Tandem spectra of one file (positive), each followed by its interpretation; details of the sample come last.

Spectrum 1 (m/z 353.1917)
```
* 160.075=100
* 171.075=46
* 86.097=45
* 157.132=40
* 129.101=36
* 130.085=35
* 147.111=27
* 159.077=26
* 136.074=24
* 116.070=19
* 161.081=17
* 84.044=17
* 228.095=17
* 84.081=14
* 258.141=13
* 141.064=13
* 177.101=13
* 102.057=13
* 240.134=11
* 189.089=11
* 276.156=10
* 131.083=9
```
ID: Low-mass fragments fit 116.070 C5H10NO2+, 86.097 C5H12N+, 84.044 C4H6NO+. tR 26 s.

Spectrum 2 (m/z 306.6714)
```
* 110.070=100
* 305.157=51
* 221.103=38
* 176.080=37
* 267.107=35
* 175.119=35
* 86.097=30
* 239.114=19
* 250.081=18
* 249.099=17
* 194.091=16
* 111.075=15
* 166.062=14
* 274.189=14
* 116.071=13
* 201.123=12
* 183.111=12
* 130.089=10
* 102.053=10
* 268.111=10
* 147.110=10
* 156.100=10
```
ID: Low-mass fragments fit 86.097 C5H12N+. tR 134 s.

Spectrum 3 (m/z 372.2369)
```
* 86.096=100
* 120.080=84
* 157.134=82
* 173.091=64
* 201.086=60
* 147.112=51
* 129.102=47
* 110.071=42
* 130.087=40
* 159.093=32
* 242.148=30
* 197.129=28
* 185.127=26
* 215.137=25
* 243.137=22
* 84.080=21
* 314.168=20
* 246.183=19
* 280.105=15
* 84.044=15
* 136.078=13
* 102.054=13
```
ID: Low-mass fragments fit 102.054 C4H8NO2+, 86.096 C5H12N+, 84.080 C5H10N+, 84.044 C4H6NO+. tR 183 s.

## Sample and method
Source: Mus musculus
Mass spectrometer: impact
Method: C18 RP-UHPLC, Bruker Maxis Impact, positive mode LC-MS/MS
Tags: GNPS, Metabolomics, mus musculus
MassIVE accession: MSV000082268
